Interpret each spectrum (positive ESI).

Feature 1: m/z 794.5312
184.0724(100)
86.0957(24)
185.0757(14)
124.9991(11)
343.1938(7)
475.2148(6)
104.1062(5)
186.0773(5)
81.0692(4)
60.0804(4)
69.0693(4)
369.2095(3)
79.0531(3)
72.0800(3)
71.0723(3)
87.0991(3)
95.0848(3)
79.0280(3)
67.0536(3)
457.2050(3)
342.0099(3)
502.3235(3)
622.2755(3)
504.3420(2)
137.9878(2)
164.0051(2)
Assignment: Ion formula probably C44H77NO9P+. Another ion of the same compound would help confirm this. Confidence 0.75. Elutes at 13.2 min.
Peak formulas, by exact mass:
86.0957: C5H12N+
104.1062: C5H14NO+
124.9991: C2H6O4P+
184.0724: C5H15NO4P+

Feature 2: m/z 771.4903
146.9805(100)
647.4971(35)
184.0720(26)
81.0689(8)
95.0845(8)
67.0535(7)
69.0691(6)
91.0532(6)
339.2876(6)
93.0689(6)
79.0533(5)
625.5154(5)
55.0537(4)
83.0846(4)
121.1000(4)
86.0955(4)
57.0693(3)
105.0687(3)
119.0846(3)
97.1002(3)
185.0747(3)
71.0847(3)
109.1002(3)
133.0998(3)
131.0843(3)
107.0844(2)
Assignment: Ion formula probably C43H73NaO8P+. Another ion of the same compound would help confirm this. Confidence 0.65. Elutes at 13.0 min.
Peak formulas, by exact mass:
55.0537: C4H7+
67.0535: C5H7+
69.0691: C5H9+
79.0533: C6H7+
81.0689: C6H9+
83.0846: C6H11+
91.0532: C7H7+
93.0689: C7H9+
95.0845: C7H11+
121.1000: C9H13+
146.9805: C2H5NaO4P+
184.0720: C9H12O4+•
339.2876: C21H39O3+
625.5154: C41H69O4+ (loss of C2H4NaO4P)
647.4971: C41H68NaO4+ (loss of C2H5O4P)

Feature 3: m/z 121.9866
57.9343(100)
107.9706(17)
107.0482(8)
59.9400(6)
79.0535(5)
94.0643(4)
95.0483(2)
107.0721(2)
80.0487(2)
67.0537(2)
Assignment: No confident match or formula. Elutes at 13.1 min.

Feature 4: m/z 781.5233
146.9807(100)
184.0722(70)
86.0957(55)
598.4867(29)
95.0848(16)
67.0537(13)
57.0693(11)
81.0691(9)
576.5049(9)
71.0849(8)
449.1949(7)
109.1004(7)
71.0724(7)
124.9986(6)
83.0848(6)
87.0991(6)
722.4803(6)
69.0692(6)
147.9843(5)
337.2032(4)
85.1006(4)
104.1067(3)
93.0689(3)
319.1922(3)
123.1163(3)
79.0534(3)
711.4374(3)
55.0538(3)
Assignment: Fragments with one fitting formula: 109.1004 C8H13+, 95.0848 C7H11+, 86.0957 C5H12N+, 83.0848 C6H11+, 81.0691 C6H9+, 71.0849 C5H11+, 69.0692 C5H9+, 67.0537 C5H7+, 57.0693 C4H9+. Elutes at 13.0 min.

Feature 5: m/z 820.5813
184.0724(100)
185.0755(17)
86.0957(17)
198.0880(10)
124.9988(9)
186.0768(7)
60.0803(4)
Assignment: Ion formula probably C47H83NO8P+. Confidence 0.76. Elutes at 12.9 min.
Peak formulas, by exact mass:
60.0803: C3H10N+
86.0957: C5H12N+
124.9988: C2H6O4P+
184.0724: C5H15NO4P+
198.0880: C6H17NO4P+

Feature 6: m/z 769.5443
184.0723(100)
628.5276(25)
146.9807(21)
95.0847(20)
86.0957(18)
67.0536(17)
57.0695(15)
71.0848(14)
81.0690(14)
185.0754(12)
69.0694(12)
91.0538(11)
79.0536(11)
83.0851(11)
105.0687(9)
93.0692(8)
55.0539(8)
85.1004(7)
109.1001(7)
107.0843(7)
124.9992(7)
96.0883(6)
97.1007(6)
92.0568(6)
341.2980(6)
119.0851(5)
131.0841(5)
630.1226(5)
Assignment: Fragments with one fitting formula: 119.0851 C9H11+, 109.1001 C8H13+, 107.0843 C8H11+, 105.0687 C8H9+, 97.1007 C7H13+, 95.0847 C7H11+, 93.0692 C7H9+, 91.0538 C7H7+, 86.0957 C5H12N+, 85.1004 C6H13+, 83.0851 C6H11+, 81.0690 C6H9+, 79.0536 C6H7+, 71.0848 C5H11+, 69.0694 C5H9+, 67.0536 C5H7+, 57.0695 C4H9+, 55.0539 C4H7+. Elutes at 13.1 min.

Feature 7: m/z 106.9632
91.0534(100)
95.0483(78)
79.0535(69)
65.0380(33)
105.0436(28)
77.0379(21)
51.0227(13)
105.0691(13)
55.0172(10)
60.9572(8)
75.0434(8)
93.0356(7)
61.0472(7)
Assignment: Unassigned. Elutes at 13.2 min.

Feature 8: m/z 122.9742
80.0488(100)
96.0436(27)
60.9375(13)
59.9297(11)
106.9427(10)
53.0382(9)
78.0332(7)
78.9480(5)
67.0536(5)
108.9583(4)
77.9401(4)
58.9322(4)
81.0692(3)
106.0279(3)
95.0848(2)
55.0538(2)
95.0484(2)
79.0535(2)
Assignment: No annotation. Elutes at 12.9 min.

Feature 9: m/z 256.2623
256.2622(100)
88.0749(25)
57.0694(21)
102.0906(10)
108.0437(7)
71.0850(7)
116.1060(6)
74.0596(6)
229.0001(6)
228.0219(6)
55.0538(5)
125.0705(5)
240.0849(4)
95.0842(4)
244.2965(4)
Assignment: [M+H]+ of C16H33NO; a weak lead is Palmitamide, CCCCCCCCCCCCCCCC(N)=O or something close to it. Confidence 0.50. Elutes at 13.1 min.
Possible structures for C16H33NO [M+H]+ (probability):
Palmitamide, CCCCCCCCCCCCCCCC(N)=O: 50%
other: 50%
Peak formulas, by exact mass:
55.0538: C4H7+
57.0694: C4H9+ (loss of C12H25NO)
71.0850: C5H11+ (loss of C11H23NO)
74.0596: C3H8NO+ (loss of C13H26)
88.0749: C4H10NO+ (loss of C12H24)
95.0842: C7H11+ (loss of C9H23NO)
102.0906: C5H12NO+ (loss of C11H22)
116.1060: C6H14NO+ (loss of C10H20)
256.2622: C16H34NO+ precursor

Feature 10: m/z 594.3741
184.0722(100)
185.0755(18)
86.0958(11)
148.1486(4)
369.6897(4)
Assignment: Tentatively the lipid PC 21:1;O (C29H56NO9P, [M+H]+). Confidence 0.53. Elutes at 13.2 min.
Peak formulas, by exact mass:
86.0958: C5H12N+
184.0722: C5H15NO4P+

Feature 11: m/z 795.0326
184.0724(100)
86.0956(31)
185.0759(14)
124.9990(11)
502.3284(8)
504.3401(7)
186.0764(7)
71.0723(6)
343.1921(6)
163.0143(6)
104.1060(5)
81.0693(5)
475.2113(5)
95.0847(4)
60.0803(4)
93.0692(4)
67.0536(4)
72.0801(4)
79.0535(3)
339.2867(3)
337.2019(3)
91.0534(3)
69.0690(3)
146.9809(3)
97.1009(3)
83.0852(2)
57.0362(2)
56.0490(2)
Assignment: Fragments with one fitting formula: 104.1060 C5H14NO+, 86.0956 C5H12N+, 81.0693 C6H9+. Elutes at 13.2 min.

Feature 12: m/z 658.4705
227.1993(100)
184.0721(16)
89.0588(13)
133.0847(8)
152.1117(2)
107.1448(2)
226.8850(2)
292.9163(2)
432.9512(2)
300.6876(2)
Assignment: [M+NH4]+ of C32H64O12; probably CCCCCCCCCCCC(=O)OCCOCCOCCOCCOCCOCCOCCOCCOCCOCCO or a near isomer. Class: Fatty Acyls. Confidence 0.74. Elutes at 13.1 min.
Possible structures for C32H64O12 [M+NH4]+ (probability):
CCCCCCCCCCCC(=O)OCCOCCOCCOCCOCCOCCOCCOCCOCCOCCO: 74%
other: 26%
Peak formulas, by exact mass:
89.0588: C4H9O2+
133.0847: C6H13O3+
184.0721: C9H12O4+•
227.1993: C14H27O2+

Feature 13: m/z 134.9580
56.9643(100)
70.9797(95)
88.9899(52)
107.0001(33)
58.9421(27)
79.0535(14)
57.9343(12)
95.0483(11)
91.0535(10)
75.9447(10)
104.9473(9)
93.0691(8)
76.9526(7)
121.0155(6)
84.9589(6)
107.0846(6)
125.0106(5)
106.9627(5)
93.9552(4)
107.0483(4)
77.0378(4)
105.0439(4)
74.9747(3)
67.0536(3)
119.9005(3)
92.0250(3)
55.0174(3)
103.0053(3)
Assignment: Unassigned. Elutes at 13.0 min.

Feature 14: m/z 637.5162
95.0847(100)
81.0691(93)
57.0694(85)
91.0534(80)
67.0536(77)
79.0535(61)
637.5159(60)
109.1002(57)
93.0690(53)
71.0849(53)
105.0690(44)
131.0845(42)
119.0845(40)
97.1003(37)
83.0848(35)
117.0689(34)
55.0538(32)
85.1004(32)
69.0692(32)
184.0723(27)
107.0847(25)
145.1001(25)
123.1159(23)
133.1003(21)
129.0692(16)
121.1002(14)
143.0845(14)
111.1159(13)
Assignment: Ion formula probably C42H69O4+. Confidence 0.84. Elutes at 13.2 min.
Peak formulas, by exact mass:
55.0538: C4H7+
57.0694: C4H9+
67.0536: C5H7+
69.0692: C5H9+
71.0849: C5H11+
79.0535: C6H7+
81.0691: C6H9+
83.0848: C6H11+
85.1004: C6H13+
91.0534: C7H7+
93.0690: C7H9+
95.0847: C7H11+
97.1003: C7H13+
105.0690: C8H9+
107.0847: C8H11+
109.1002: C8H13+
111.1159: C8H15+
117.0689: C9H9+
119.0845: C9H11+
121.1002: C9H13+
123.1159: C9H15+
129.0692: C10H9+
131.0845: C10H11+
133.1003: C10H13+
143.0845: C11H11+
145.1001: C11H13+
184.0723: C9H12O4+•
637.5159: C42H69O4+ precursor

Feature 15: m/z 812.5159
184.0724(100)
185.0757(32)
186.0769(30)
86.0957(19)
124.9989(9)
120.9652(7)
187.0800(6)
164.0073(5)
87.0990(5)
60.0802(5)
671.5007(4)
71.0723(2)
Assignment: Ion formula probably C45H76NNaO8P+. Another ion of the same compound would help confirm this. Confidence 0.66. Elutes at 13.0 min.
Peak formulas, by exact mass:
60.0802: C3H10N+
86.0957: C5H12N+
164.0073: C2H8NNaO4P+

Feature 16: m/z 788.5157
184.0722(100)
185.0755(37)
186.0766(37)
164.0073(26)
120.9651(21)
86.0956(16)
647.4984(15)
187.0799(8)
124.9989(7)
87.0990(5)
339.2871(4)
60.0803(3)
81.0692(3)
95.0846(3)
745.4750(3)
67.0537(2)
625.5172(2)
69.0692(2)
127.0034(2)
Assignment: Ion formula probably C43H76NNaO8P+. This scan alone may not settle the call. Confidence 0.67. Elutes at 13.2 min.
Peak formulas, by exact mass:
86.0956: C5H12N+
164.0073: C2H8NNaO4P+

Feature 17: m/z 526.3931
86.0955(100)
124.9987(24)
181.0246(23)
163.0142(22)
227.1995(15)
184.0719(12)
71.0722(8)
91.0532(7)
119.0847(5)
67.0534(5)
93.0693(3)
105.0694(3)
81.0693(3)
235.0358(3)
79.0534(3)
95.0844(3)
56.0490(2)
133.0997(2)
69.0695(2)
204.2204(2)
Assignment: Fragments with one fitting formula: 91.0532 C7H7+, 86.0955 C5H12N+. Elutes at 13.1 min.

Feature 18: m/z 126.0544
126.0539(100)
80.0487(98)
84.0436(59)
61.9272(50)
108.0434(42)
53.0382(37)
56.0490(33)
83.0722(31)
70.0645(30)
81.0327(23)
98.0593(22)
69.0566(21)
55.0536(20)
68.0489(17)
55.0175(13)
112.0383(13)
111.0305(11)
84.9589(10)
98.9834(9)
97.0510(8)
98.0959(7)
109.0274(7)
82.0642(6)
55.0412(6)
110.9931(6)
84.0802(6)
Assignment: Likely formula C6H7NO2 ([M+H]+, ion C6H8NO2+). Confidence 0.76. Elutes at 13.3 min.
Possible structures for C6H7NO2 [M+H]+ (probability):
4-Aminocatechol, Nc1ccc(O)c(O)c1: 8%
4-iminocyclohexa-1,5-diene-1,3-diol, N=C1C=CC(O)=CC1O: 4%
3-aminobenzene-1,2-diol, Nc1cccc(O)c1O: 3%
other: 85%
Peak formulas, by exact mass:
53.0382: C4H5+ (loss of C2H3NO2)
55.0175: C3H3O+ (loss of C3H5NO)
55.0536: C4H7+ (loss of C2HNO2)
56.0490: C3H6N+ (loss of C3H2O2)
68.0489: C4H6N+ (loss of C2H2O2)
70.0645: C4H8N+ (loss of C2O2)
80.0487: C5H6N+ (loss of CH2O2)
81.0327: C5H5O+ (loss of CH3NO)
82.0642: C5H8N+ (loss of CO2)
84.0436: C4H6NO+ (loss of C2H2O)
98.0593: C5H8NO+ (loss of CO)
108.0434: C6H6NO+ (loss of H2O)
109.0274: C6H5O2+ (loss of NH3)
111.0305: C5H5NO2+•
112.0383: C5H6NO2+ (loss of CH2)
126.0539: C6H8NO2+ precursor

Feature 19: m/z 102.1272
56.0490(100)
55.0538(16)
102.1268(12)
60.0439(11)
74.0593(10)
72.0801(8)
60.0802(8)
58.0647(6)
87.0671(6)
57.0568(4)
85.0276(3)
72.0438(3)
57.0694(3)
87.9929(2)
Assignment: Ion formula C6H16N+; adduct and structure open. Elutes at 13.3 min.

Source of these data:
Instrument: Orbitrap Fusion Lumos
Method: C18 HSS T3, positive mode
Run type: blank
Data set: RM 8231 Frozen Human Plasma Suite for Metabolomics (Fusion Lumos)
